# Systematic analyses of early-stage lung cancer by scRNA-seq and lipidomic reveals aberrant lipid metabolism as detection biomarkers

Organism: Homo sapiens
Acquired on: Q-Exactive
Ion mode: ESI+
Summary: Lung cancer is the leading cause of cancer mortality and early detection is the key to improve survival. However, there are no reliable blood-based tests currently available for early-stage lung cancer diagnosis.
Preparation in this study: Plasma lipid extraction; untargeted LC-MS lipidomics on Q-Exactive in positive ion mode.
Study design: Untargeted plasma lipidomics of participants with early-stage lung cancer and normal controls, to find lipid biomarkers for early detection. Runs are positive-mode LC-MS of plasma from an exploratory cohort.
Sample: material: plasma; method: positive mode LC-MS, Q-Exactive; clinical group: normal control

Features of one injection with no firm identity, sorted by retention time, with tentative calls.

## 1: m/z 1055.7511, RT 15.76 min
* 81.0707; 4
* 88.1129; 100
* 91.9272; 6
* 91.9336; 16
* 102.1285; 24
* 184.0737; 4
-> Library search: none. No confident formula. Small ions: 102.1285 C6H16N+, 88.1129 C5H14N+.

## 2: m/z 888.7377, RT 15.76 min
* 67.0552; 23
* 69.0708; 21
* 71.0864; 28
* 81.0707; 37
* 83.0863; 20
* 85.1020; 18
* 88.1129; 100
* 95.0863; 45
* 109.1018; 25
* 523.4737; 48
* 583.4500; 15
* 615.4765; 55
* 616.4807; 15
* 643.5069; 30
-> Best ion formula, uncertain: C58H98NO5+. This ion alone may not settle the call.
Fragment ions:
  m/z 643.5069 C44H67O3+
  m/z 615.4765 C42H63O3+
  m/z 523.4737 C33H63O4+
  m/z 109.1018 C8H13+
  m/z 95.0863 C7H11+
  m/z 88.1129 C5H14N+
  m/z 85.1020 C6H13+
  m/z 83.0863 C6H11+
  m/z 81.0707 C6H9+
  m/z 71.0864 C5H11+
  m/z 69.0708 C5H9+
  m/z 67.0552 C5H7+

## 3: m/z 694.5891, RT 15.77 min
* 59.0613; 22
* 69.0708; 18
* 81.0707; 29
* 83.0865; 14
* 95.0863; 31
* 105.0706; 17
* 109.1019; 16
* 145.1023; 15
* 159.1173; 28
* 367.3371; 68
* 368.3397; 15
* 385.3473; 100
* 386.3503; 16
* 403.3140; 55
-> Best ion formula, uncertain: C43H81ClNO3+. Likely class: Steroids and steroid derivatives.
Fragment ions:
  m/z 367.3371 C27H43+
  m/z 159.1173 C12H15+
  m/z 145.1023 C11H13+
  m/z 109.1019 C8H13+
  m/z 105.0706 C8H9+
  m/z 95.0863 C7H11+
  m/z 83.0865 C6H11+
  m/z 81.0707 C6H9+
  m/z 69.0708 C5H9+

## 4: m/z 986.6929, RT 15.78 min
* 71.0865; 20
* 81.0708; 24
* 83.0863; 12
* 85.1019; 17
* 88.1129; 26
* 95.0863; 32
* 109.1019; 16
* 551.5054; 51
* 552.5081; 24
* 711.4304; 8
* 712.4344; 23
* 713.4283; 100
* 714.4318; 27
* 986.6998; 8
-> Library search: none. No confident formula. Small ions: 109.1019 C8H13+, 95.0863 C7H11+, 88.1129 C5H14N+, 85.1019 C6H13+, 83.0863 C6H11+, 81.0708 C6H9+, 71.0865 C5H11+.

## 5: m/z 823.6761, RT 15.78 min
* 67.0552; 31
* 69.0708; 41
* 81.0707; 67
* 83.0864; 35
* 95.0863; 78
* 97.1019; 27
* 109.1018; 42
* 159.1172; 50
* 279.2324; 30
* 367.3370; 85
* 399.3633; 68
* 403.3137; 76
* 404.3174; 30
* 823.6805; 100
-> Best ion formula, uncertain: C51H92NaO6+.
Fragment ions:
  m/z 823.6805 C51H92NaO6+ precursor
  m/z 159.1172 C12H15+
  m/z 109.1018 C8H13+
  m/z 97.1019 C7H13+
  m/z 95.0863 C7H11+
  m/z 83.0864 C6H11+
  m/z 81.0707 C6H9+
  m/z 69.0708 C5H9+
  m/z 67.0552 C5H7+

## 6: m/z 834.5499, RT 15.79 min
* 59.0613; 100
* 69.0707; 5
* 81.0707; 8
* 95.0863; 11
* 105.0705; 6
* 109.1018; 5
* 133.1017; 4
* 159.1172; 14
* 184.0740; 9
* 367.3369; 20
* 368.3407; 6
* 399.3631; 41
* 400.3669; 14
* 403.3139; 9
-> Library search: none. No confident formula. Small ions: 105.0705 C8H9+, 95.0863 C7H11+, 81.0707 C6H9+, 69.0707 C5H9+, 59.0613 C2H7N2+.

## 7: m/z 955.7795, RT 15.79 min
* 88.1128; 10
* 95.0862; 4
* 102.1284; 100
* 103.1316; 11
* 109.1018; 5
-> Best ion formula, uncertain: C63H103O6+. This ion alone may not settle the call. Some main peaks are unassigned, so the spectrum may be mixed.

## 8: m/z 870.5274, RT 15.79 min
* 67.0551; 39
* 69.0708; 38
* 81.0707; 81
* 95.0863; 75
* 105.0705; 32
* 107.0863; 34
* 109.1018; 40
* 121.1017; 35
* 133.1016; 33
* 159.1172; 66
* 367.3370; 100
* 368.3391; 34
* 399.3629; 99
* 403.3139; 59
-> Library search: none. No confident formula. Small ions: 109.1018 C8H13+, 107.0863 C8H11+, 105.0705 C8H9+, 95.0863 C7H11+, 81.0707 C6H9+, 69.0708 C5H9+, 67.0551 C5H7+.

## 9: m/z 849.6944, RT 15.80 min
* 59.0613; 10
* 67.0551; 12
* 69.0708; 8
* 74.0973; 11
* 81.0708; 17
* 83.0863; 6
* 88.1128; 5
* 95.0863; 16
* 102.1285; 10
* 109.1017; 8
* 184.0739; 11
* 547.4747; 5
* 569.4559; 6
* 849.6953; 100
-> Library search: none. No confident formula. Small ions: 109.1017 C8H13+, 102.1285 C6H16N+, 95.0863 C7H11+, 88.1128 C5H14N+, 83.0863 C6H11+, 81.0708 C6H9+, 74.0973 C4H12N+, 69.0708 C5H9+, 67.0551 C5H7+, 59.0613 C2H7N2+.

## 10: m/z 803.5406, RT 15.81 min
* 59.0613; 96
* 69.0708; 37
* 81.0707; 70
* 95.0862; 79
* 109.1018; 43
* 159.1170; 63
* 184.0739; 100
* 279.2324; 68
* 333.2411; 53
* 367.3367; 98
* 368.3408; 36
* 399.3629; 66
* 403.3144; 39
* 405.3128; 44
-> Best ion formula, uncertain: C46H77NO8P+. What was isolated is the M+1 isotope of that ion.

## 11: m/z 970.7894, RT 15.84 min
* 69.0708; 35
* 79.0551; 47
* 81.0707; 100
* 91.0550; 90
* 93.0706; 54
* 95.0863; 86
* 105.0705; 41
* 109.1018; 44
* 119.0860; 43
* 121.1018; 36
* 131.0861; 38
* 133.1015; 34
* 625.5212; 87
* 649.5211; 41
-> Best ion formula, uncertain: C63H104NO6+. Likely class: Glycerolipids.
Fragment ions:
  m/z 649.5211 C43H69O4+
  m/z 625.5212 C41H69O4+
  m/z 133.1015 C10H13+
  m/z 131.0861 C10H11+
  m/z 121.1018 C9H13+
  m/z 119.0860 C9H11+
  m/z 109.1018 C8H13+
  m/z 105.0705 C8H9+
  m/z 95.0863 C7H11+
  m/z 93.0706 C7H9+
  m/z 91.0550 C7H7+
  m/z 81.0707 C6H9+
  m/z 79.0551 C6H7+
  m/z 69.0708 C5H9+

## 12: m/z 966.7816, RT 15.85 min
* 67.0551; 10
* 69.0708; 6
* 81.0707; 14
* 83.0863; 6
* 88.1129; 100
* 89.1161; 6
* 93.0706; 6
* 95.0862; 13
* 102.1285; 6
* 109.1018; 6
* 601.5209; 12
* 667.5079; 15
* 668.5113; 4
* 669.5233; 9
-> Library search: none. No confident formula. Small ions: 109.1018 C8H13+, 102.1285 C6H16N+, 95.0862 C7H11+, 93.0706 C7H9+, 88.1129 C5H14N+, 83.0863 C6H11+, 81.0707 C6H9+, 69.0708 C5H9+, 67.0551 C5H7+.

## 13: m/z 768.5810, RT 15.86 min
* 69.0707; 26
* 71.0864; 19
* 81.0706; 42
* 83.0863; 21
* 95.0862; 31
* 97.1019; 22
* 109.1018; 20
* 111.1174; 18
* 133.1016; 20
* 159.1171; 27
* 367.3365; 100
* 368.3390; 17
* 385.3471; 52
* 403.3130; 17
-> Best ion formula, uncertain: C40H82NO12+. The call may need more than this one scan.
Chance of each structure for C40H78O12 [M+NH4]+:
  0.23 CCCCCCCCCCCC(=O)OCCOCCOCCOCCOCCOCCOCCOCCOCCOC(=O)CCCCCCCCC
  0.77 none of these
Fragment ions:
  m/z 385.3471 C27H45O+
  m/z 367.3365 C27H43+
  m/z 159.1171 C12H15+
  m/z 133.1016 C10H13+
  m/z 111.1174 C8H15+
  m/z 109.1018 C8H13+
  m/z 97.1019 C7H13+
  m/z 95.0862 C7H11+
  m/z 83.0863 C6H11+
  m/z 81.0706 C6H9+
  m/z 71.0864 C5H11+
  m/z 69.0707 C5H9+

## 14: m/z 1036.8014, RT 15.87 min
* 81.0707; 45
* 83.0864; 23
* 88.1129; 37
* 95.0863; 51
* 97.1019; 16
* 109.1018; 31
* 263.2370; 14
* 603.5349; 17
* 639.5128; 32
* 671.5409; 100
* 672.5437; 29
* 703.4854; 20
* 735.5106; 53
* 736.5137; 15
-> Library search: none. No confident formula. Small ions: 109.1018 C8H13+, 97.1019 C7H13+, 95.0863 C7H11+, 88.1129 C5H14N+, 83.0864 C6H11+, 81.0707 C6H9+.

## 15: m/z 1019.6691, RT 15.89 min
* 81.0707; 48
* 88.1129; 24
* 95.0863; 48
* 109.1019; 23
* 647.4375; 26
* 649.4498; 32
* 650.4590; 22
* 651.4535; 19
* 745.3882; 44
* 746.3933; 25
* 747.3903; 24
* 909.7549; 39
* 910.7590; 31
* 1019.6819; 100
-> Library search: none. No confident formula. Small ions: 109.1019 C8H13+, 95.0863 C7H11+, 88.1129 C5H14N+, 81.0707 C6H9+.

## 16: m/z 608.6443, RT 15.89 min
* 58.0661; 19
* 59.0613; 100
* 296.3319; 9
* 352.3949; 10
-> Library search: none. Candidate ion formulas, none certain: C39H82N3O+ (81% of fragment height). Small ions: 59.0613 C2H7N2+, 58.0661 C3H8N+.

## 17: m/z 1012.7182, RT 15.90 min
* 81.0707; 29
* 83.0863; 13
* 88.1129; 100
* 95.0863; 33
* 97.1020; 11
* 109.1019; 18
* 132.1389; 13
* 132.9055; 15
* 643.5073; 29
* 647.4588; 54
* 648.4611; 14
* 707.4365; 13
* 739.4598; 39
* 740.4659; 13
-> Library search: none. No confident formula. Small ions: 132.1389 C7H18NO+, 109.1019 C8H13+, 97.1020 C7H13+, 95.0863 C7H11+, 88.1129 C5H14N+, 83.0863 C6H11+, 81.0707 C6H9+.

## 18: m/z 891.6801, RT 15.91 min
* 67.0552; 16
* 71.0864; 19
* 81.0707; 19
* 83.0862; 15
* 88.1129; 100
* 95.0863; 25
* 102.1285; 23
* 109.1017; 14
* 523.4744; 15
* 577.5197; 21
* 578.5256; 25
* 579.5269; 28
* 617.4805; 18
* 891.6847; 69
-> Best ion formula, uncertain: C53H97KNaO6+. This ion alone may not settle the call.
Fragment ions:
  m/z 891.6847 C53H97KNaO6+ precursor
  m/z 617.4805 C36H66NaO6+
  m/z 523.4744 C31H64NaO4+
  m/z 109.1017 C8H13+
  m/z 95.0863 C7H11+
  m/z 83.0862 C6H11+
  m/z 81.0707 C6H9+
  m/z 71.0864 C5H11+
  m/z 67.0552 C5H7+

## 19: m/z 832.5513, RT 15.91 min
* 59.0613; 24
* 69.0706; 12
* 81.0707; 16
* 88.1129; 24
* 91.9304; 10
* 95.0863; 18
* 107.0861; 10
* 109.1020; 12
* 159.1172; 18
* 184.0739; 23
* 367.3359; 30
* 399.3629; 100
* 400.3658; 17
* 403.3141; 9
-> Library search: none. No confident formula. Small ions: 109.1020 C8H13+, 107.0861 C8H11+, 95.0863 C7H11+, 88.1129 C5H14N+, 81.0707 C6H9+, 69.0706 C5H9+, 59.0613 C2H7N2+.

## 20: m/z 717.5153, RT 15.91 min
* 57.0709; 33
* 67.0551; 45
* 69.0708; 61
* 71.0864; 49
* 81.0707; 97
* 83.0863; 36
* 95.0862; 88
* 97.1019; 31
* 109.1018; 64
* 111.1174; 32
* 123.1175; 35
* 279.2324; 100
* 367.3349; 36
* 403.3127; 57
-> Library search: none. No confident formula. Small ions: 123.1175 C9H15+, 111.1174 C8H15+, 109.1018 C8H13+, 97.1019 C7H13+, 95.0862 C7H11+, 83.0863 C6H11+, 81.0707 C6H9+, 71.0864 C5H11+, 69.0708 C5H9+, 67.0551 C5H7+, 57.0709 C4H9+.

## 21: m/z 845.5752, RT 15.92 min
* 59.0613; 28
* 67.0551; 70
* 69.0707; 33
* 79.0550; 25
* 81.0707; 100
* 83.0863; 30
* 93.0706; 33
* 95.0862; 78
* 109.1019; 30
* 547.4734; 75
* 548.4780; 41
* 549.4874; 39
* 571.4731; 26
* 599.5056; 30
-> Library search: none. No confident formula. Small ions: 109.1019 C8H13+, 95.0862 C7H11+, 93.0706 C7H9+, 83.0863 C6H11+, 81.0707 C6H9+, 79.0550 C6H7+, 69.0707 C5H9+, 67.0551 C5H7+, 59.0613 C2H7N2+.

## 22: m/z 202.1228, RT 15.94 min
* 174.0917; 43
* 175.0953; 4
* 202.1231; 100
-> [M+H]+ of C13H15NO; best candidate, uncertain: 6-ethoxy-2,4-dimethylquinoline, CCOc1ccc2nc(C)cc(C)c2c1.
Chance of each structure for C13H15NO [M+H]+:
  0.66 6-ethoxy-2,4-dimethylquinoline, CCOc1ccc2nc(C)cc(C)c2c1
  0.34 none of these
Fragment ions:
  m/z 202.1231 C13H16NO+ precursor
  m/z 174.0917 C11H12NO+ (loss of C2H4)

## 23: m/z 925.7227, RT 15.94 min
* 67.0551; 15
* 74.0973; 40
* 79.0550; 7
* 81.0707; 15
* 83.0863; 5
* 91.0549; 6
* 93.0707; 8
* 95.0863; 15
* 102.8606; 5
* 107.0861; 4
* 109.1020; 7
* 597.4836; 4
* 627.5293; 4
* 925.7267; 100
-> The ion is C59H98NaO6+. Likely class: Glycerolipids. This scan alone may not settle the call.
Fragment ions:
  m/z 925.7267 C59H98NaO6+ precursor
  m/z 597.4836 C37H66NaO4+
  m/z 109.1020 C8H13+
  m/z 107.0861 C8H11+
  m/z 95.0863 C7H11+
  m/z 93.0707 C7H9+
  m/z 91.0549 C7H7+
  m/z 83.0863 C6H11+
  m/z 81.0707 C6H9+
  m/z 79.0550 C6H7+
  m/z 67.0551 C5H7+

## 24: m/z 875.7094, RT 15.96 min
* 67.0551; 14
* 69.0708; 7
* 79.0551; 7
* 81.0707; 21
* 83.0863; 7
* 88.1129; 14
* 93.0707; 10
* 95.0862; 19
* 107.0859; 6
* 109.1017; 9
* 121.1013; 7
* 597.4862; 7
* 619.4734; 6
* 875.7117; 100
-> Best ion formula, uncertain: C55H96NaO6+.
Fragment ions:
  m/z 875.7117 C55H96NaO6+ precursor
  m/z 619.4734 C39H64NaO4+
  m/z 121.1013 C9H13+
  m/z 109.1017 C8H13+
  m/z 107.0859 C8H11+
  m/z 95.0862 C7H11+
  m/z 93.0707 C7H9+
  m/z 83.0863 C6H11+
  m/z 81.0707 C6H9+
  m/z 79.0551 C6H7+
  m/z 69.0708 C5H9+
  m/z 67.0551 C5H7+

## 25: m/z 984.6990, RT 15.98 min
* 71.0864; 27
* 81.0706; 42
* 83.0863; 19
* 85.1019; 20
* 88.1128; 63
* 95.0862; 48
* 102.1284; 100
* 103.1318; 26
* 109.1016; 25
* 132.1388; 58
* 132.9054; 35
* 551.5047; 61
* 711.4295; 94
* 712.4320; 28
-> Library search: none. No confident formula. Small ions: 132.1388 C7H18NO+, 102.1284 C6H16N+, 95.0862 C7H11+, 88.1128 C5H14N+, 85.1019 C6H13+, 83.0863 C6H11+, 81.0706 C6H9+, 71.0864 C5H11+.

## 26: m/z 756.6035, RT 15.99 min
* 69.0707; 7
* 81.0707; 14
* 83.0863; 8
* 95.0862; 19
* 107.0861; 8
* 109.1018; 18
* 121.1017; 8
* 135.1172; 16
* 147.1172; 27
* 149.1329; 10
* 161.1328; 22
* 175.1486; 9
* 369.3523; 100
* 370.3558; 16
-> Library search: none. Candidate ion formulas, none certain: C43H82NO9+ (95% of fragment height). Small ions: 109.1018 C8H13+, 107.0861 C8H11+, 95.0862 C7H11+, 83.0863 C6H11+, 81.0707 C6H9+, 69.0707 C5H9+.

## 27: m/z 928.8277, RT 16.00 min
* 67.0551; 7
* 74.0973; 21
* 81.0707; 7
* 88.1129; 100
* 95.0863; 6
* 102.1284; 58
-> Best ion formula, uncertain: C59H110NO6+.
Fragment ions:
  m/z 95.0863 C7H11+
  m/z 81.0707 C6H9+
  m/z 67.0551 C5H7+

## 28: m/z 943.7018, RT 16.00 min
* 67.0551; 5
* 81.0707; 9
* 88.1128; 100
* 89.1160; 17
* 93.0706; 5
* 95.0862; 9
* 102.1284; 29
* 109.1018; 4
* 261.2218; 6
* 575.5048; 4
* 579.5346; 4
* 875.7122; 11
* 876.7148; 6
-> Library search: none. No confident formula. Small ions: 102.1284 C6H16N+, 95.0862 C7H11+, 88.1128 C5H14N+, 81.0707 C6H9+, 67.0551 C5H7+.

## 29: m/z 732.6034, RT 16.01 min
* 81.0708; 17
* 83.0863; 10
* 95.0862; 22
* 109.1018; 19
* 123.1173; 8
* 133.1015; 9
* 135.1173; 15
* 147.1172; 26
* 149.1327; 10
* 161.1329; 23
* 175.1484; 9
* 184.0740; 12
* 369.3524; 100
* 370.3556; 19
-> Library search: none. Candidate ion formulas, none certain: C41H82NO9+ (94% of fragment height). Small ions: 109.1018 C8H13+, 95.0862 C7H11+, 83.0863 C6H11+, 81.0708 C6H9+.
